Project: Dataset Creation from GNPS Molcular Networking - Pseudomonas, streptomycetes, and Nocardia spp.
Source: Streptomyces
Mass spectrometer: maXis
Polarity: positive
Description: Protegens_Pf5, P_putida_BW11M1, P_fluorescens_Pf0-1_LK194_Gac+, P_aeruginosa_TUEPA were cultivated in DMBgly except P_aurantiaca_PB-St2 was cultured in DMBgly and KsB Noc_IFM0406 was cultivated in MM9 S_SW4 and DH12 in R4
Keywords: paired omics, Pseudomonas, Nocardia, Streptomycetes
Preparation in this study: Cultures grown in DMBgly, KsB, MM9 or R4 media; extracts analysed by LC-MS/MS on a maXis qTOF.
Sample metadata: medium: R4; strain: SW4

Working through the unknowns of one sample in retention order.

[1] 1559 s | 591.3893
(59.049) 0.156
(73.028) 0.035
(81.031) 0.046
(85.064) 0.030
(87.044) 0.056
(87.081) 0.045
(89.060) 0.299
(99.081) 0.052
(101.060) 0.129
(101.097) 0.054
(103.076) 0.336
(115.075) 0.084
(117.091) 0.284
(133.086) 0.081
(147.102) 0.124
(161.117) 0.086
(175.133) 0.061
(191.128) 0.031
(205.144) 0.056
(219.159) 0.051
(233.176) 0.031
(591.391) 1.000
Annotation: Candidate ion formulas, none certain: C34H55O8+, score 0.83. If right, neutral C34H54O8, [M+H]+. Fragments with one fitting formula: 161.117 C8H17O3+, 147.102 C7H15O3+, 117.091 C6H13O2+, 115.075 C6H11O2+, 103.076 C5H11O2+, 101.060 C5H9O2+, 89.060 C4H9O2+, 59.049 C3H7O+. Often a marker: 89.060 (polyethylene glycol unit); isomers are possible.

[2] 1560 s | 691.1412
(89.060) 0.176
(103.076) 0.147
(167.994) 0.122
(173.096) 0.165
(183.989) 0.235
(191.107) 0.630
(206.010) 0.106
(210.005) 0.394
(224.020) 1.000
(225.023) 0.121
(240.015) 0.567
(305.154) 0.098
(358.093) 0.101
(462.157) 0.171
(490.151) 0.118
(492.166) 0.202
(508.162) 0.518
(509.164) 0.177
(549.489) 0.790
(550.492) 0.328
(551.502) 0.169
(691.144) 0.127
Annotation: Fragments with one fitting formula: 103.076 C5H11O2+, 89.060 C4H9O2+. Often a marker: 89.060 (polyethylene glycol unit); isomers are possible.

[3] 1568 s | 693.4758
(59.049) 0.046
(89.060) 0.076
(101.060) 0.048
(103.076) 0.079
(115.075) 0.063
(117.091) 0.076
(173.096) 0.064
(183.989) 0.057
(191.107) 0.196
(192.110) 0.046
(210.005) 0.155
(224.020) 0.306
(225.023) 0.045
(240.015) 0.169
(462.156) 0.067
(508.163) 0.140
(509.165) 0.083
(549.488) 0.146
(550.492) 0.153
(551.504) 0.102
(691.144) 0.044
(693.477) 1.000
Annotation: Fragments with one fitting formula: 117.091 C6H13O2+, 115.075 C6H11O2+, 103.076 C5H11O2+, 101.060 C5H9O2+, 89.060 C4H9O2+, 59.049 C3H7O+. Often a marker: 89.060 (polyethylene glycol unit); isomers are possible.

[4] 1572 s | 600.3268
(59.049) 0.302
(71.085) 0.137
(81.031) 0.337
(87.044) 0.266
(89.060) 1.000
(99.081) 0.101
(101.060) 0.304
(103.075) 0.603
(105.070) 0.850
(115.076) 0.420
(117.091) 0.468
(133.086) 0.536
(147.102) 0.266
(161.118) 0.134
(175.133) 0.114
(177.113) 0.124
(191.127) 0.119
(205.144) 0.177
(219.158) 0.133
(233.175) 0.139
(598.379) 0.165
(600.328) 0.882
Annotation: Candidate ion formulas, none certain: C32H46N3O8+, score 0.42. Fragments with one fitting formula: 133.086 C6H13O3+, 117.091 C6H13O2+, 115.076 C6H11O2+, 105.070 C8H9+, 103.075 C5H11O2+, 101.060 C5H9O2+, 89.060 C4H9O2+, 59.049 C3H7O+. Often a marker: 133.086 (polyethylene glycol unit), 89.060 (polyethylene glycol unit); isomers are possible.

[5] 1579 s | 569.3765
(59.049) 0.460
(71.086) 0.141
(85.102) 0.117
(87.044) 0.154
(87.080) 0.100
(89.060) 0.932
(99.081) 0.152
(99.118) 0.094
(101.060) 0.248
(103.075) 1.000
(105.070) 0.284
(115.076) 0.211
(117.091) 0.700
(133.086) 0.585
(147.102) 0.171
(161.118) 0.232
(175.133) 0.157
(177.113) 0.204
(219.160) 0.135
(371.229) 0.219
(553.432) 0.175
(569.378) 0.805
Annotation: Candidate ion formulas, none certain: C28H54N2NaO8+, score 0.22. Fragments with one fitting formula: 161.118 C8H17O3+, 133.086 C6H13O3+, 117.091 C6H13O2+, 105.070 C8H9+, 103.075 C5H11O2+, 101.060 C5H9O2+, 89.060 C4H9O2+, 59.049 C3H7O+. Often a marker: 133.086 (polyethylene glycol unit), 89.060 (polyethylene glycol unit); isomers are possible.

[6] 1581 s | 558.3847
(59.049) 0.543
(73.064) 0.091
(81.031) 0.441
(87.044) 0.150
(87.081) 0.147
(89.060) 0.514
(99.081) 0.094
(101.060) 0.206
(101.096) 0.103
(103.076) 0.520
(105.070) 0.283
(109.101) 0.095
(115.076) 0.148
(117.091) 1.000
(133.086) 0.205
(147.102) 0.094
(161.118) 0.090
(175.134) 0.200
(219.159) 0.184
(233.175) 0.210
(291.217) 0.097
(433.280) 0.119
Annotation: Candidate ion formulas, none certain: C26H56NO11+, score 0.56. If right, neutral C26H52O11, [M+NH4]+. Under C26H56NO11+: fragments: 233.175 C12H25O4+, 117.091 C6H13O2+, 105.070 C8H9+, 103.076 C5H11O2+, 89.060 C4H9O2+, 59.049 C3H7O+.

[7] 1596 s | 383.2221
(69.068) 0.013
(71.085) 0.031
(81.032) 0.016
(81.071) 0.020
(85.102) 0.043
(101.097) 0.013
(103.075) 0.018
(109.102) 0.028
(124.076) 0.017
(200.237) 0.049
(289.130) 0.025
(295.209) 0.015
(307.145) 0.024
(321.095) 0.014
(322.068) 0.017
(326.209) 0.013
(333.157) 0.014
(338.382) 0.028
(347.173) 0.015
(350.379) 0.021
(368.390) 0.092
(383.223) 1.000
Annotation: Fragments with one fitting formula: 124.076 C7H10NO+, 103.075 C5H11O2+, 85.102 C6H13+, 71.085 C5H11+.

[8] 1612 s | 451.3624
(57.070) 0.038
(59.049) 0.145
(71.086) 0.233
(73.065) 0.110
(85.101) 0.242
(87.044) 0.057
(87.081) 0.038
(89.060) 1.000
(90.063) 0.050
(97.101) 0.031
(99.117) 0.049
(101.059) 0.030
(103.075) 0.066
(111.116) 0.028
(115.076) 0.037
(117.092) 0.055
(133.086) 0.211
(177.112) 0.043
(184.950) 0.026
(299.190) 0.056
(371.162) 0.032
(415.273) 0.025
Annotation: C24H51O7+; most likely C24H50O7 as [M+H]+. No structure assigned.
Possible structures for C24H50O7 [M+H]+ (probability): Hexaethylene glycol monododecyl ether, CCCCCCCCCCCCOCCOCCOCCOCCOCCOCCO, p=0.15 | not listed, p=0.85
